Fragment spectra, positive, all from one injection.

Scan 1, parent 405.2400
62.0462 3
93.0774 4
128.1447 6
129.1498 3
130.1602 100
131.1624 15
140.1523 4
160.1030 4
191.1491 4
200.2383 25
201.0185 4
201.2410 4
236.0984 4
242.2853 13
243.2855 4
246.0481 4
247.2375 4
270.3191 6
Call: Low-mass fragments fit 130.1602 C8H20N+, 128.1447 C8H18N+. Formula: undetermined. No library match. Retention time: 615 s.

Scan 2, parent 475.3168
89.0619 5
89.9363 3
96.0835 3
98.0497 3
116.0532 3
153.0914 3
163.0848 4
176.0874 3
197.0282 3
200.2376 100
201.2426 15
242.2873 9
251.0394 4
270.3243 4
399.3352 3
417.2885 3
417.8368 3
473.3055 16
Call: Formula candidates: C27H43N2O5+ 0.14. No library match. Retention time: 580 s.

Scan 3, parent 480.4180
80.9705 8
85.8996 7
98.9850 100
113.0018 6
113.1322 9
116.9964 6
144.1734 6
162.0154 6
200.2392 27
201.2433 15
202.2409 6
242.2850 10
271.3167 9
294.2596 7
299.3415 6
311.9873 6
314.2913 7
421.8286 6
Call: Low-mass fragments fit 144.1734 C9H22N+, 113.1322 C8H17+. Formula: undetermined. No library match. Retention time: 610 s.

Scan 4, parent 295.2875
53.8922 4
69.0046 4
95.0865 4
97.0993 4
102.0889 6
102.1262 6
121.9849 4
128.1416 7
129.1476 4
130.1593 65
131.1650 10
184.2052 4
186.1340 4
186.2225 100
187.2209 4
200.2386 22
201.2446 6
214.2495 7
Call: Low-mass fragments fit 130.1593 C8H20N+, 102.1262 C6H16N+. Formula candidates: C17H35N4+ 0.08. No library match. Retention time: 617 s.

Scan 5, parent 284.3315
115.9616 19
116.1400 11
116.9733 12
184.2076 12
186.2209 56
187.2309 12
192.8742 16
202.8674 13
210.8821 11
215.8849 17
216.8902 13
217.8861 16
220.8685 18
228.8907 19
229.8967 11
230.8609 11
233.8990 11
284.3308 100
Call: Best ion formula, uncertain: C19H42N+. Much of the strong signal is not assigned to this ion. Retention time: 584 s.

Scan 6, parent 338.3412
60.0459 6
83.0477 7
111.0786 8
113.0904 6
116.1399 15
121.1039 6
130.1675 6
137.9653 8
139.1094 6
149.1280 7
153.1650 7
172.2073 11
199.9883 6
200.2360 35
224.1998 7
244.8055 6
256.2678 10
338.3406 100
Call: Low-mass fragments fit 172.2073 C11H26N+, 153.1650 C11H21+, 60.0459 C2H6NO+. Formula: undetermined. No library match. Retention time: 604 s.

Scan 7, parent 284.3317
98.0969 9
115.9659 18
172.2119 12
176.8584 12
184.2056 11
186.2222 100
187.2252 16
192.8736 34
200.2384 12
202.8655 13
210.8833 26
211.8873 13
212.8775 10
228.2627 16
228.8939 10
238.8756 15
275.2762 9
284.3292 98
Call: Best ion formula, uncertain: C19H42N+. Retention time: 622 s.

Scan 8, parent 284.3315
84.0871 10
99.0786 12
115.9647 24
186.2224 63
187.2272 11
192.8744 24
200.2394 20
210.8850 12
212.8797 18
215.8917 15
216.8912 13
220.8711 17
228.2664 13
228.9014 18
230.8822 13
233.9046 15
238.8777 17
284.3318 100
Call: Best ion formula, uncertain: C19H42N+. Much of the strong signal is not assigned to this ion. Retention time: 591 s.

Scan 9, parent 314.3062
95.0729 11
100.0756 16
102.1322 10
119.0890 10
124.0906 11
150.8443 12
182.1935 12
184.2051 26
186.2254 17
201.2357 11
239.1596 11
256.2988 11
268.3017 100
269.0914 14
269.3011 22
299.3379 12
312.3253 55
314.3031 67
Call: Best ion formula, uncertain: C19H40NO2+. Retention time: 601 s.

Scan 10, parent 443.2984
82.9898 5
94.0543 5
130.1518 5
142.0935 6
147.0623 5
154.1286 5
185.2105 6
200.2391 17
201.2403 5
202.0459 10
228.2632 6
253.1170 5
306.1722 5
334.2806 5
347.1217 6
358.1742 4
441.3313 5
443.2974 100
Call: Formula: undetermined. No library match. Retention time: 613 s.

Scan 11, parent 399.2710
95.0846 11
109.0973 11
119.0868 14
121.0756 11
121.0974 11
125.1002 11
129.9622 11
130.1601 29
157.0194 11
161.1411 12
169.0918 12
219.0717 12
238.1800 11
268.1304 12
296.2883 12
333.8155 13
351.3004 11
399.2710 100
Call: Low-mass fragments fit 161.1411 C6H17N4O+, 130.1601 C8H20N+. Formula: undetermined. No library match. Retention time: 586 s.

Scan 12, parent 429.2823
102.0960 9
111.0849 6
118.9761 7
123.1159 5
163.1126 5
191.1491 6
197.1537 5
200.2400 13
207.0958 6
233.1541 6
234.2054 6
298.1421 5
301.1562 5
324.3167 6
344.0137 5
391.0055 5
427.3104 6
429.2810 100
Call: Formula: undetermined. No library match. Retention time: 596 s.

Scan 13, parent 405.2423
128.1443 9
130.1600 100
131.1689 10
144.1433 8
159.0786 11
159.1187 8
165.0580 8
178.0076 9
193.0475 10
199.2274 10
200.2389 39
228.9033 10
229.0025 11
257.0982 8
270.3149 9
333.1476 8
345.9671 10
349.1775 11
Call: Losses from the precursor: C4H8 to 349.1775. Low-mass fragments fit 130.1600 C8H20N+, 128.1443 C8H18N+. Formula: undetermined. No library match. Retention time: 587 s.

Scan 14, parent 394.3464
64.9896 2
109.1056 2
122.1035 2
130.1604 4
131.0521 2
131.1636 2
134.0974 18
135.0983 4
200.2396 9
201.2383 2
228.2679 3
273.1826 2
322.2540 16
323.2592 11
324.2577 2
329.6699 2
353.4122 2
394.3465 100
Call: C28H44N+; most likely C28H43N as [M+H]+. No structure assigned. Likely class: Benzene and substituted derivatives. Retention time: 597 s.
Ranked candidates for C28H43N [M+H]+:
  0.37 DODPA, CC(C)(C)CC(C)(C)c1ccc(Nc2ccc(C(C)(C)CC(C)(C)C)cc2)cc1
  0.63 none of these
Peaks:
  m/z 130.1604 C8H20N+
  m/z 134.0974 C9H12N+
  m/z 228.2679 C15H34N+
  m/z 322.2540 C23H32N+ (C5H12 lost)
  m/z 394.3465 C28H44N+ precursor

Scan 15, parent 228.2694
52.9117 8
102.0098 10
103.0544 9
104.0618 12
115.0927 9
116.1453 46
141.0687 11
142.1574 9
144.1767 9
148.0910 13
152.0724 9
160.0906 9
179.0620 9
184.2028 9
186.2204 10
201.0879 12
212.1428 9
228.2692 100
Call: Best ion formula, uncertain: C15H34N+. A better scan would help confirm this. Retention time: 594 s.

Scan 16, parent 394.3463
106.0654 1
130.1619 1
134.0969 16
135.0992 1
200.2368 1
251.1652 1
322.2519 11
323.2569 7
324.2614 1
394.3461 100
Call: [M+H]+ of C28H43N, probably DODPA, CC(C)(C)CC(C)(C)c1ccc(Nc2ccc(C(C)(C)CC(C)(C)C)cc2)cc1. Likely class: Benzene and substituted derivatives. Retention time: 608 s.
Ranked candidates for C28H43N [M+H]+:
  0.70 DODPA, CC(C)(C)CC(C)(C)c1ccc(Nc2ccc(C(C)(C)CC(C)(C)C)cc2)cc1
  0.12 CCCCCC(C)(C)c1ccc(Nc2ccc(C(C)(C)CCCCC)cc2)cc1
  0.04 CCC(C)(C)C(C)(C)c1ccc(Nc2ccc(C(C)(C)C(C)(C)CC)cc2)cc1
  0.14 none of these
Peaks:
  m/z 134.0969 C9H12N+
  m/z 322.2519 C23H32N+ from *C(C)(C)c1ccc(Nc2ccc(C(C)(C)CC(C)(C)C)cc2)cc1
  m/z 394.3461 C28H44N+ precursor

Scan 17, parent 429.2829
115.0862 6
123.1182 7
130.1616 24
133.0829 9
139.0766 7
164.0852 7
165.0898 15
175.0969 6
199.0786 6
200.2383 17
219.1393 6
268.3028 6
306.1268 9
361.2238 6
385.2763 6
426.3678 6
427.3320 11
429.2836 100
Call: Losses from the precursor: C5H8 to 361.2238. Low-mass fragments fit 123.1182 C9H15+, 115.0862 C5H11N2O+. Formula: undetermined. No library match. Retention time: 597 s.

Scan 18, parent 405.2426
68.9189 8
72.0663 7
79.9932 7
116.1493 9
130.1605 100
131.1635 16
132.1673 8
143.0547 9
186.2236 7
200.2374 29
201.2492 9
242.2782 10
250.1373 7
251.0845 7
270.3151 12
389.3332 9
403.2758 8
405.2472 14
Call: Low-mass fragments fit 130.1605 C8H20N+. Formula: undetermined. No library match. Retention time: 593 s.

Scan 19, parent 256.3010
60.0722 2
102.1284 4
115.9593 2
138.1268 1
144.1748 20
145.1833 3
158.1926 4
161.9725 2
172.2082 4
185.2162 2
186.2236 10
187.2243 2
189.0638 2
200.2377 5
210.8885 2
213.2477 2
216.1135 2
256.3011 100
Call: Best ion formula, uncertain: C17H38N+. Likely class: Organonitrogen compounds. Retention time: 621 s.
Peaks:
  m/z 102.1284 C6H16N+
  m/z 144.1748 C9H22N+
  m/z 186.2236 C12H28N+ (C5H10 lost)
  m/z 256.3011 C17H38N+ precursor

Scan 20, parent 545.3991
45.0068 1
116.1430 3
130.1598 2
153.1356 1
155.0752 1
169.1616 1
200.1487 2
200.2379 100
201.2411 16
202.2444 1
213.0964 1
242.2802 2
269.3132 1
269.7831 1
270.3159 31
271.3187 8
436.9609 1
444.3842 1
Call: Formula candidates: C29H57N2O5S+ 0.26. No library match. Retention time: 602 s.

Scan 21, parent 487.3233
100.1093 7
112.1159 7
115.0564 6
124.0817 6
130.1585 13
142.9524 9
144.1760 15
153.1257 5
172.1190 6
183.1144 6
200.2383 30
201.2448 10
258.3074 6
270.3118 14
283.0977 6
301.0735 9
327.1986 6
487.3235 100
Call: Low-mass fragments fit 144.1760 C9H22N+, 130.1585 C8H20N+. Formula: undetermined. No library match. Retention time: 616 s.

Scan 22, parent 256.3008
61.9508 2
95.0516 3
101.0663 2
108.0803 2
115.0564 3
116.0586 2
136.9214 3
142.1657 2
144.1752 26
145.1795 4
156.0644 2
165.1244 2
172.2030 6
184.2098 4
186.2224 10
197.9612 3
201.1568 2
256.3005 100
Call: Best ion formula, uncertain: C17H38N+. Likely class: Organonitrogen compounds. Retention time: 590 s.
Peaks:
  m/z 144.1752 C9H22N+
  m/z 186.2224 C12H28N+ (C5H10 lost)
  m/z 256.3005 C17H38N+ precursor

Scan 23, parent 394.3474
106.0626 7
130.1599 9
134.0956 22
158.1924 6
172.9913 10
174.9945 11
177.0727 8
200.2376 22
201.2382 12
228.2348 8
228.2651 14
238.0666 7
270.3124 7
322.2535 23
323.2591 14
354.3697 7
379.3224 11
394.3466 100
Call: Best ion formula, uncertain: C28H44N+. Retention time: 593 s.

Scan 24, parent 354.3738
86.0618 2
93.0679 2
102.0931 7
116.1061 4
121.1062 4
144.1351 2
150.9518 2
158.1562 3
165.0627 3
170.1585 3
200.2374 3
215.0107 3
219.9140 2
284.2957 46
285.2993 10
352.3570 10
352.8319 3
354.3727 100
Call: C23H48NO+; most likely C23H47NO as [M+H]+. No structure assigned. Likely class: Fatty Acyls. Retention time: 592 s.
Ranked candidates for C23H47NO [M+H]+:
  0.13 amylamine-C18:0, CCCCCCCCCCCCCCCCCC(=O)NCCCCC
  0.12 N-(3-methylbutyl)octadecanamide, CCCCCCCCCCCCCCCCCC(=O)NCCC(C)C
  0.75 none of these
Peaks:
  m/z 86.0618 C4H8NO+
  m/z 102.0931 C5H12NO+
  m/z 116.1061 C6H14NO+
  m/z 284.2957 C18H38NO+ (C5H10 lost)
  m/z 354.3727 C23H48NO+ precursor

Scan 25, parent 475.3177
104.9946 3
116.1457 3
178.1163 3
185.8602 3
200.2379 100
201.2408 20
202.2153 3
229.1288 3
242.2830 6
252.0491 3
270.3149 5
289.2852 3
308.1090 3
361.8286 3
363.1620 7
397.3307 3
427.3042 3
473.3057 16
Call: Formula candidates: C27H43N2O5+ 0.11. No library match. Retention time: 585 s.

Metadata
Acquired on: maXis
This injection: run type: blank
Project: Cave Bacteria Metabolic Profiling
